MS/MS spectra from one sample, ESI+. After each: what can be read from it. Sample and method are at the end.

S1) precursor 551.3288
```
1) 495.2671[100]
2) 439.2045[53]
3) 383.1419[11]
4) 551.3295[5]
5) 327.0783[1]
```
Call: Precursor loses C4H8 to 495.2671. Peaks explained: 495.2671 C30H40O4P+, 439.2045 C26H32O4P+, 383.1419 C22H24O4P+. Ion C34H48O4P+, likely [M+H]+ of C34H47O4P; structure open. Estimated probability 0.75. It comes off at 21.0 min.
Candidates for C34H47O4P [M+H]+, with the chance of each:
  bis(2,4-ditert-butylphenyl) phenyl phosphate, CC(C)(C)c1ccc(OP(=O)(Oc2ccccc2)Oc2ccc(C(C)(C)C)cc2C(C)(C)C)c(C(C)(C)C)c1: 28%
  CC(C)(C)c1ccc(OP(=O)(Oc2ccc(C(C)(C)C)cc2)Oc2ccc(C(C)(C)C)cc2C(C)(C)C)cc1 (in silico): 3%
  other: 69%

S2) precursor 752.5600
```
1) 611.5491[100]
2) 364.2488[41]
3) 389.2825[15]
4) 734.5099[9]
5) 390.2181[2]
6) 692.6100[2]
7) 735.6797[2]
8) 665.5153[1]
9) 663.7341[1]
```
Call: Fragment formulas: 389.2825 C21H42O4P+, 364.2488 C21H34NO4+. Ion formula probably C43H79NO7P+. It comes off at 21.1 min.

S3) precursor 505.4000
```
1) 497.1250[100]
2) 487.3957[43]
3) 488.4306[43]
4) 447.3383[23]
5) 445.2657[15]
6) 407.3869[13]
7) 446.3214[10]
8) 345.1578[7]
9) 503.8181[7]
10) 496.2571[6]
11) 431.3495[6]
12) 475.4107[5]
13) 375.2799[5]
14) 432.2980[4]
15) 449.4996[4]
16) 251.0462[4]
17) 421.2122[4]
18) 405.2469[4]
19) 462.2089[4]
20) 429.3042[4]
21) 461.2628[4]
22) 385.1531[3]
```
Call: Ion formula probably C30H53N2O4+. This scan alone may not settle the call. It comes off at 21.2 min.

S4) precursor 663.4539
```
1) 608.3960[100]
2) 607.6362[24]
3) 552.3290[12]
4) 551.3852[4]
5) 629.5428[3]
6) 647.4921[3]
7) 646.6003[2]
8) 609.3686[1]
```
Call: Ion formula C42H64O4P+; adduct and structure open. This scan alone may not settle the call. It comes off at 21.2 min.

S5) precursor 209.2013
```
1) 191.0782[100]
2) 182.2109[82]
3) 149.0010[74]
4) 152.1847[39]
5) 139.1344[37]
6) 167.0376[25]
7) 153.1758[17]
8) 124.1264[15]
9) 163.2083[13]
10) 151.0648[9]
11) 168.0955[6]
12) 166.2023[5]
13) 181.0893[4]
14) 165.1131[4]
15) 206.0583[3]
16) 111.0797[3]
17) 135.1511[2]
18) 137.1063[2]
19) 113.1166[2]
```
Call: Ion formula C13H25N2+; adduct and structure open. This scan alone may not settle the call. It comes off at 21.4 min.

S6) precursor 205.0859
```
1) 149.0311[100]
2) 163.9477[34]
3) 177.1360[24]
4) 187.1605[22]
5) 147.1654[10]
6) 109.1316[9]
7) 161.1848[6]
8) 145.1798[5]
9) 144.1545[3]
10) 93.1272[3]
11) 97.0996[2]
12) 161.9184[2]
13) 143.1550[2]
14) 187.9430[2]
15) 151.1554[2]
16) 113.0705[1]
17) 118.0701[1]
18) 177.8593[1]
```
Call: Ion formula probably C12H13O3+. This scan alone may not settle the call. Some main peaks are unassigned, so the spectrum may be mixed. It comes off at 21.4 min.

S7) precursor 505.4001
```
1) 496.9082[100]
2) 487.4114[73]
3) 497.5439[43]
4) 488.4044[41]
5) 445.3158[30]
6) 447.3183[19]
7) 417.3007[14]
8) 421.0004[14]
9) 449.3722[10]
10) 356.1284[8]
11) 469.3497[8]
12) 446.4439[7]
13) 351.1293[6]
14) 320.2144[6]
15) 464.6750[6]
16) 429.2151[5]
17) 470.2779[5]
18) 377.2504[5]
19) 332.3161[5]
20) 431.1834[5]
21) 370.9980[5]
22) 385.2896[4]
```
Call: Ion formula probably C30H53N2O4+. This scan alone may not settle the call. It comes off at 21.6 min.

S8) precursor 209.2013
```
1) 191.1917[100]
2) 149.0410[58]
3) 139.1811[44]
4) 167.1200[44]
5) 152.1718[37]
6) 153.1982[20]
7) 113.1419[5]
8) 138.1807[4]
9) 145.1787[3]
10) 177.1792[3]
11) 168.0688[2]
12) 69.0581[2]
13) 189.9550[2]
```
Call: Ion formula C13H25N2+; adduct and structure open. This scan alone may not settle the call. It comes off at 21.8 min.

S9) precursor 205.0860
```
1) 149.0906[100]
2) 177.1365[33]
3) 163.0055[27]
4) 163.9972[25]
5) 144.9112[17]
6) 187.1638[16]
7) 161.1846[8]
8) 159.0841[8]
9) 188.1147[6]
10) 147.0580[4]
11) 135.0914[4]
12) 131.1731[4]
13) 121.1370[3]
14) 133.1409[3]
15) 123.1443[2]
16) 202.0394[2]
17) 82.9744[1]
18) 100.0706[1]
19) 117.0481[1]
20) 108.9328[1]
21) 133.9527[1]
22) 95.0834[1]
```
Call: Ion formula probably C12H13O3+. This scan alone may not settle the call. Some main peaks are unassigned, so the spectrum may be mixed. It comes off at 21.8 min.

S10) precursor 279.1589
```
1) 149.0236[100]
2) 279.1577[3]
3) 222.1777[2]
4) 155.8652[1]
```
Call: Ion C16H23O4+, likely [M+H]+ of C16H22O4; structure open. Likely class: Benzene and substituted derivatives. Estimated probability 0.81. It comes off at 21.8 min.
Candidates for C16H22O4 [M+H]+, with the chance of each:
  Dibutyl phthalate, CCCCOC(=O)c1ccccc1C(=O)OCCCC: 30%
  Diisobutyl phthalate, CC(C)COC(=O)c1ccccc1C(=O)OCC(C)C: 6%
  Octyl hydrogen phthalate, CCCCCCCCOC(=O)c1ccccc1C(=O)O: 6%
  other: 58%

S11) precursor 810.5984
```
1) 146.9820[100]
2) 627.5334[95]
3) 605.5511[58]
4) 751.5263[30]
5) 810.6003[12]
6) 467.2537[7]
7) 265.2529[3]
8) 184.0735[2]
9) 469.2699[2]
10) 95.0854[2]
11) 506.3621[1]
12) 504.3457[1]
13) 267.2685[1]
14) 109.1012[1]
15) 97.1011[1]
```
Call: Precursor loses C3H9N to 751.5263. Ion formula C44H86NNaO8P+; adduct and structure open. This scan alone may not settle the call. Estimated probability 0.92. It comes off at 21.9 min.

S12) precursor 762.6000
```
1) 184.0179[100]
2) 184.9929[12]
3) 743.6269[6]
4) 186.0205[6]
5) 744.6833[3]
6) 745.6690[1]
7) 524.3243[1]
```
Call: Ion formula probably C42H85NO8P+. Some main peaks are unassigned, so the spectrum may be mixed. It comes off at 21.9 min.

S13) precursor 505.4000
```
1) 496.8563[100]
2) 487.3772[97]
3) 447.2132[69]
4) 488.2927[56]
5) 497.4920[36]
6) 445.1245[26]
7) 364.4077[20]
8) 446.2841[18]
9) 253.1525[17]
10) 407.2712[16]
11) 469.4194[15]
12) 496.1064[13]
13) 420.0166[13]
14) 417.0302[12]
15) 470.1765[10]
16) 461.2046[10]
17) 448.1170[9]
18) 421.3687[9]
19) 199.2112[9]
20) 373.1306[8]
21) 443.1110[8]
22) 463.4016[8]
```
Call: Ion formula probably C30H53N2O4+. This scan alone may not settle the call. It comes off at 22.0 min.

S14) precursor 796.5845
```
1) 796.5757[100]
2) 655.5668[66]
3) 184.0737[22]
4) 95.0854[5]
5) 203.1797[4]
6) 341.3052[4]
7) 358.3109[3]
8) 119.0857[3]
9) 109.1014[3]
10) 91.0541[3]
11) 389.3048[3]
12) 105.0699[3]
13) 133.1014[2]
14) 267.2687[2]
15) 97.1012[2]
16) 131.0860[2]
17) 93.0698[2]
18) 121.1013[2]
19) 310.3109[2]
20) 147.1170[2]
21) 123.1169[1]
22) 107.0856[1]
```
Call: Precursor loses C2H8NO4P to 655.5668. Small ions: 119.0857 C9H11+, 95.0854 C7H11+. It comes off at 22.0 min.

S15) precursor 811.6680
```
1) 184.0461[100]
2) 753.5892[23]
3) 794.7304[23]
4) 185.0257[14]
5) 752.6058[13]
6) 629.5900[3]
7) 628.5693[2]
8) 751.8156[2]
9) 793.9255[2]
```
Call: Ion formula probably C47H92N2O6P+. This scan alone may not settle the call. It comes off at 22.0 min.

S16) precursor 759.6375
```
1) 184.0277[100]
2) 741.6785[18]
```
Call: Ion formula probably C43H88N2O6P+. This scan alone may not settle the call. It comes off at 22.0 min.

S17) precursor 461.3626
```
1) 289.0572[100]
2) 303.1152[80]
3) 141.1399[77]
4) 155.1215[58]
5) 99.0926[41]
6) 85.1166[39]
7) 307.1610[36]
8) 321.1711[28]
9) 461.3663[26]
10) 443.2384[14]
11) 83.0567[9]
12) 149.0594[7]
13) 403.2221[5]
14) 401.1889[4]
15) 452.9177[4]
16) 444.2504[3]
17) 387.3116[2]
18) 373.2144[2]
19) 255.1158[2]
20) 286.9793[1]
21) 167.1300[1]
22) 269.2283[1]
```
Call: Ion formula C29H49O4+; adduct and structure open. This scan alone may not settle the call. Some main peaks are unassigned, so the spectrum may be mixed. It comes off at 22.2 min.

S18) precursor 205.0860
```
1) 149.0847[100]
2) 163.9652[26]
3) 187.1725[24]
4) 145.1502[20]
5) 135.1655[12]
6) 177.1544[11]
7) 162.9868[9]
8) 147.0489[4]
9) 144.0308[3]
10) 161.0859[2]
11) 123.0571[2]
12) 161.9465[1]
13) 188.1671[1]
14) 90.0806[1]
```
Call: Ion formula C12H13O3+; adduct and structure open. This scan alone may not settle the call. Some main peaks are unassigned, so the spectrum may be mixed. It comes off at 22.3 min.

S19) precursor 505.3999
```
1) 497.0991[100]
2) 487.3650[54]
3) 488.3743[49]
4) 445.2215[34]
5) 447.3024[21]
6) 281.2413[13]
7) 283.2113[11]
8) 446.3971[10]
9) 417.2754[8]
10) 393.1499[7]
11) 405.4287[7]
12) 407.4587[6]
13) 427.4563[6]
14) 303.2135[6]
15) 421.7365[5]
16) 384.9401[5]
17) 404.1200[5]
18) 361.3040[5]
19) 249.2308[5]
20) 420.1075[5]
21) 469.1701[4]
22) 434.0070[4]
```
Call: Precursor loses NH3 to 488.3743. Ion formula probably C30H53N2O4+. This scan alone may not settle the call. It comes off at 22.6 min.

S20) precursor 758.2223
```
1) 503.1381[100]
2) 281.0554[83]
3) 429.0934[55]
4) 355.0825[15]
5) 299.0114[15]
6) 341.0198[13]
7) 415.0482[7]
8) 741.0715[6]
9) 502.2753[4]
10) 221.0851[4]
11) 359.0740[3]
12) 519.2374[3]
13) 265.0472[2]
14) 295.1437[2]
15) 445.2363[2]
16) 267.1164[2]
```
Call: Likely siloxane background ion. This scan alone may not settle the call. Estimated probability 0.93. It comes off at 22.7 min.

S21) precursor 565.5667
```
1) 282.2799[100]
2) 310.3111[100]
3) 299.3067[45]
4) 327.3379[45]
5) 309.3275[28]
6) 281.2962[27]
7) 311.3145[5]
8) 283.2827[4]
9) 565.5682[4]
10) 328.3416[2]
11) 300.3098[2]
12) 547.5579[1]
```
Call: [M+H]+ of C36H72N2O2; probably N-[2-(hexadecanoylamino)ethyl]octadecanamide, CCCCCCCCCCCCCCCCCC(=O)NCCNC(=O)CCCCCCCCCCCCCCC or a near isomer. Likely class: Fatty Acyls. Estimated probability 0.73. It comes off at 22.7 min.
Candidates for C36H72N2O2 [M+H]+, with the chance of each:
  N-[2-(hexadecanoylamino)ethyl]octadecanamide, CCCCCCCCCCCCCCCCCC(=O)NCCNC(=O)CCCCCCCCCCCCCCC: 73%
  other: 27%

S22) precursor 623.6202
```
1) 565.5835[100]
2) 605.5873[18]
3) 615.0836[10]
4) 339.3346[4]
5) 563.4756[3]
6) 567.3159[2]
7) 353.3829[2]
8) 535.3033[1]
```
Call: Likely inorganic or metal-containing ion. This scan alone may not settle the call. Estimated probability 0.78. It comes off at 22.7 min.

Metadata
MS platform: LTQ Velos ETD
Method: lipidomics LC-MS/MS positive mode
Run type: pooled QC
Dataset: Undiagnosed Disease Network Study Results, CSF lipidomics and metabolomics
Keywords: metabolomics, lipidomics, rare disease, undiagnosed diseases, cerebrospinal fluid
